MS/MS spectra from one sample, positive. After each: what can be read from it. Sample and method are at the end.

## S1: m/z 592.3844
(140.1070,100) "C8H14NO+"; (574.3925,11)
What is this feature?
Ion formula probably C33H54NO8+. This scan alone may not settle the call. RT = 587 s

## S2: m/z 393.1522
(135.0804,4) "C9H11O+"; (149.0233,8) "C8H5O3+"; (173.0957,2) "C12H13O+"; (185.0700,2); (187.1112,2) "C13H15O+"; (189.0539,2) "C11H9O3+"; (193.0497,19) "C10H9O4+"; (227.0834,4); (245.0905,2); (269.1175,2) "C17H17O3+ (loss of CH9NaO5)"; (277.0660,2); (284.0934,2); (287.1276,2) "C17H19O4+ (loss of CH7NaO4)"; (301.1472,2); (315.1610,2); (375.1857,2); (393.1531,100) "precursor"
What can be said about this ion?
C18H26NaO8+; most likely C18H26O8 as [M+Na]+. No structure assigned. Likely class: Benzene and substituted derivatives. This scan alone may not settle the call. RT = 595 s

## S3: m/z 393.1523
(69.0698,1) "C5H9+"; (95.0855,1) "C7H11+"; (119.0853,1) "C9H11+"; (135.0805,2) "C9H11O+"; (139.0733,1) "C6H12NaO2+"; (149.0233,4) "C8H5O3+"; (167.0703,1) "C9H11O3+"; (173.0958,1) "C12H13O+"; (187.1123,1) "C13H15O+"; (189.0545,1) "C11H9O3+"; (193.0497,9) "C10H9O4+"; (194.0531,1); (203.1069,1) "C13H15O2+ (loss of C5H11NaO6)"; (227.0836,4); (227.1059,1) "C15H15O2+ (loss of C3H11NaO6)"; (229.1222,1) "C15H17O2+ (loss of C3H9NaO6)"; (233.0803,1) "C13H13O4+ (loss of C5H13NaO4)"; (245.1176,1) "C15H17O3+ (loss of C3H9NaO5)"; (255.1013,1) "C16H15O3+ (loss of C2H11NaO5)"; (269.1170,1) "C17H17O3+ (loss of CH9NaO5)"; (269.1547,1); (273.1125,1) "C16H17O4+ (loss of C2H9NaO4)"; (277.0686,13) "C12H14NaO6+ (loss of C6H12O2)"; (278.0714,2); (283.1327,1); (315.1611,1); (357.2311,1); (393.1531,100) "precursor"
Annotation?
Ion formula probably C18H26NaO8+. RT = 602 s

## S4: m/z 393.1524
(69.0694,1) "C5H9+"; (109.0646,1) "C7H9O+"; (121.0645,1) "C8H9O+"; (135.0806,3) "C9H11O+"; (139.0733,1) "C6H12NaO2+"; (147.0801,1) "C10H11O+"; (149.0233,5) "C8H5O3+"; (149.0958,1) "C10H13O+"; (159.1162,1) "C12H15+"; (161.0956,1) "C11H13O+"; (173.0955,2) "C12H13O+"; (189.0547,1) "C11H9O3+"; (193.0497,11) "C10H9O4+"; (194.0522,1); (199.1111,1) "C14H15O+ (loss of C4H11NaO7)"; (213.1268,1) "C15H17O+ (loss of C3H9NaO7)"; (217.1226,1) "C14H17O2+ (loss of C4H9NaO6)"; (225.1262,1); (227.0844,4); (229.1228,1) "C15H17O2+ (loss of C3H9NaO6)"; (241.1216,1) "C16H17O2+ (loss of C2H9NaO6)"; (245.1169,1) "C15H17O3+ (loss of C3H9NaO5)"; (269.1172,1) "C17H17O3+ (loss of CH9NaO5)"; (269.1535,1); (277.0686,15) "C12H14NaO6+ (loss of C6H12O2)"; (278.0729,1); (287.1292,1); (393.1535,100) "precursor"
Identity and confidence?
C18H26NaO8+; most likely C18H26O8 as [M+Na]+. No structure assigned. Likely class: Benzene and substituted derivatives. This scan alone may not settle the call. RT = 603 s

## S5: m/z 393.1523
(69.0697,2) "C5H9+"; (111.1166,1) "C8H15+"; (135.0805,3) "C9H11O+"; (139.0739,2); (149.0235,7) "C8H5O3+"; (173.0958,2) "C12H13O+"; (189.0549,3) "C11H9O3+"; (193.0497,16) "C10H9O4+"; (194.0536,1); (227.0839,4); (233.0806,2) "C13H13O4+ (loss of C5H13NaO4)"; (277.0685,29) "C12H14NaO6+ (loss of C6H12O2)"; (278.0728,3); (393.1522,100) "precursor"
Best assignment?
Ion formula probably C18H26NaO8+. RT = 611 s

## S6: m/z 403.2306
(331.2094,100) "C15H32NaO6+ (loss of C3H4O2)"; (403.2303,73) "precursor"
Which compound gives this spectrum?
C18H36NaO8+; most likely C18H36O8 as [M+Na]+. No structure assigned. Likely class: Carboxylic acids and derivatives. This scan alone may not settle the call. RT = 620 s.
Chance of each structure for C18H36O8 [M+Na]+: CCC(C)COCCOCCOCCOCCOCCOCCC(=O)O (0.07) | CCCCCOCCOCCOCCOCCOCCOCCC(=O)O (0.04) | something else (0.89)

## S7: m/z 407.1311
(109.0644,4) "C7H9O+"; (117.0543,4) "C5H9O3+"; (119.0854,3) "C9H11+"; (139.0734,3) "C6H12NaO2+"; (151.0744,3) "C9H11O2+"; (213.0903,3) "C14H13O2+ (loss of C4H11NaO7)"; (217.1222,3) "C14H17O2+ (loss of C4H7NaO7)"; (227.1053,3); (241.1223,3) "C16H17O2+ (loss of C2H7NaO7)"; (243.1012,3) "C15H15O3+ (loss of C3H9NaO6)"; (251.1072,3) "C17H15O2+ (loss of CH9NaO7)"; (255.1370,3) "C17H19O2+ (loss of CH5NaO7)"; (269.1171,3) "C17H17O3+ (loss of CH7NaO6)"; (283.1325,4); (287.1283,4) "C17H19O4+ (loss of CH5NaO5)"; (291.0478,20) "C12H12NaO7+ (loss of C6H12O2)"; (301.1442,5); (311.1302,3); (329.1405,4); (335.1109,6) "C15H20NaO7+ (loss of C3H4O2)"; (343.1550,5); (347.1550,3); (349.0911,19); (349.1279,53) "C18H21O7+ (loss of H3NaO2)"; (375.1477,4); (407.1309,100) "precursor"
What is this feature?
Ion formula probably C18H24NaO9+. RT = 621 s

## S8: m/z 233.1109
(151.0325,62) "C7H7N2S+ (loss of C6H10)"; (173.0963,3); (173.1326,3) "C13H17+ (loss of N2S)"; (233.1118,100) "precursor"
Best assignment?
[M+H]+ of C13H16N2S; a weak lead is N-Cyclohexyl-1,3-benzothiazol-2-amine, c1ccc2sc(NC3CCCCC3)nc2c1 or something close to it. This scan alone may not settle the call. RT = 622 s.
Chance of each structure for C13H16N2S [M+H]+: N-Cyclohexyl-1,3-benzothiazol-2-amine, c1ccc2sc(NC3CCCCC3)nc2c1 (0.31) | 3-cyclohexyl-1H-benzimidazole-2-thione, S=c1[nH]c2ccccc2n1C1CCCCC1 (0.03) | something else (0.66)

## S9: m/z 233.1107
(151.0327,59) "C7H7N2S+ (loss of C6H10)"; (173.0964,3); (173.1327,3) "C13H17+ (loss of N2S)"; (233.1120,100) "precursor"
Which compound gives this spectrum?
[M+H]+ of C13H16N2S; a weak lead is N-Cyclohexyl-1,3-benzothiazol-2-amine, c1ccc2sc(NC3CCCCC3)nc2c1 or something close to it. This scan alone may not settle the call. RT = 623 s.
Chance of each structure for C13H16N2S [M+H]+: N-Cyclohexyl-1,3-benzothiazol-2-amine, c1ccc2sc(NC3CCCCC3)nc2c1 (0.31) | 3-cyclohexyl-1H-benzimidazole-2-thione, S=c1[nH]c2ccccc2n1C1CCCCC1 (0.03) | something else (0.66)

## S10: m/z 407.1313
(119.0858,4) "C9H11+"; (123.0807,4) "C8H11O+"; (133.1018,4) "C10H13+"; (151.0760,4) "C9H11O2+"; (161.0964,4) "C11H13O+"; (163.0756,4) "C10H11O2+"; (191.1070,4) "C12H15O2+"; (203.1074,4) "C13H15O2+"; (213.0923,4); (255.1400,4); (269.1194,4); (283.1323,6); (287.1312,4); (291.0477,36) "C12H12NaO7+ (loss of C6H12O2)"; (297.1151,4); (301.1475,5); (329.1433,4); (349.1260,53) "C16H22NaO7+ (loss of C2H2O2)"; (407.1292,100) "precursor"
Best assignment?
Ion formula probably C18H24NaO9+. RT = 628 s

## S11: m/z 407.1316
(123.0799,4) "C8H11O+"; (151.0752,4) "C9H11O2+"; (161.0959,4) "C11H13O+"; (193.0486,4) "C10H9O4+"; (203.1061,4) "C13H15O2+"; (215.1061,4) "C14H15O2+ (loss of C4H9NaO7)"; (229.1219,4) "C15H17O2+ (loss of C3H7NaO7)"; (269.1180,4) "C17H17O3+ (loss of CH7NaO6)"; (291.0479,40) "C12H12NaO7+ (loss of C6H12O2)"; (301.1457,4); (329.1411,5); (349.1258,57) "C16H22NaO7+ (loss of C2H2O2)"; (375.1476,4); (407.1292,100) "precursor"
What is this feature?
Ion formula probably C18H24NaO9+. RT = 630 s

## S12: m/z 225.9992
(179.9938,100) "C8H6NS2+ (loss of CH2O2)"; (198.0043,6) "C8H8NOS2+ (loss of CO)"; (207.9887,76) "C9H6NOS2+ (loss of H2O)"; (225.9994,29) "precursor"
Annotation?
Likely 2-(1,3-benzothiazol-2-ylsulfanyl)acetic acid, O=C(O)CSc1nc2ccccc2s1 (C9H7NO2S2, [M+H]+). Likely class: Benzothiazoles. RT = 632 s.
Chance of each structure for C9H7NO2S2 [M+H]+: 2-(1,3-benzothiazol-2-ylsulfanyl)acetic acid, O=C(O)CSc1nc2ccccc2s1 (0.79) | something else (0.21)

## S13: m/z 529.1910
(99.0440,11) "C5H7O2+"; (143.0344,13) "C6H7O4+"; (149.0236,29) "C8H5O3+"; (182.1543,100); (183.1575,14); (193.0498,98) "C10H9O4+"; (195.1620,7); (231.0865,15) "C10H15O6+"; (237.0766,15) "C12H13O5+"; (255.0856,8) "C12H15O6+"; (266.2114,8); (281.1024,66) "C14H17O6+"; (335.0764,29) "C16H15O8+ (loss of C8H18O5)"; (379.1029,55) "C18H19O9+ (loss of C6H14O4)"; (423.1295,28) "C20H23O10+ (loss of C4H10O3)"
Annotation?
C24H33O13+; most likely C24H32O13 as [M+H]+. No structure assigned. RT = 636 s

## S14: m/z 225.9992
(179.9940,100) "C8H6NS2+ (loss of CH2O2)"; (198.0046,6) "C8H8NOS2+ (loss of CO)"; (207.9889,73) "C9H6NOS2+ (loss of H2O)"; (225.9996,27) "precursor"
What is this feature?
Likely 2-(1,3-benzothiazol-2-ylsulfanyl)acetic acid, O=C(O)CSc1nc2ccccc2s1 (C9H7NO2S2, [M+H]+). Likely class: Benzothiazoles. RT = 639 s.
Chance of each structure for C9H7NO2S2 [M+H]+: 2-(1,3-benzothiazol-2-ylsulfanyl)acetic acid, O=C(O)CSc1nc2ccccc2s1 (0.79) | something else (0.21)

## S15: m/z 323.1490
(69.0698,8) "C5H9+"; (133.0285,5) "C8H5O2+ (loss of C9H18O4)"; (149.0235,100) "C8H5O3+ (loss of C9H18O3)"; (163.0393,7) "C9H7O3+ (loss of C8H16O3)"; (189.0549,21) "C11H9O3+ (loss of C6H14O3)"; (193.0498,44) "C10H9O4+ (loss of C7H14O2)"; (207.0654,27) "C11H11O4+ (loss of C6H12O2)"; (217.0862,41) "C13H13O3+ (loss of C4H10O3)"; (255.0865,18) "C12H15O6+ (loss of C5H8)"; (261.1120,8) "C15H17O4+ (loss of C2H6O2)"; (323.1493,21) "precursor"
Identity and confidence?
C17H23O6+; most likely C17H22O6 as [M+H]+. No structure assigned. Likely class: Benzene and substituted derivatives. RT = 646 s

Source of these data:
Source given for the study: environmental samples
Acquired on: Q Exactive
Preparation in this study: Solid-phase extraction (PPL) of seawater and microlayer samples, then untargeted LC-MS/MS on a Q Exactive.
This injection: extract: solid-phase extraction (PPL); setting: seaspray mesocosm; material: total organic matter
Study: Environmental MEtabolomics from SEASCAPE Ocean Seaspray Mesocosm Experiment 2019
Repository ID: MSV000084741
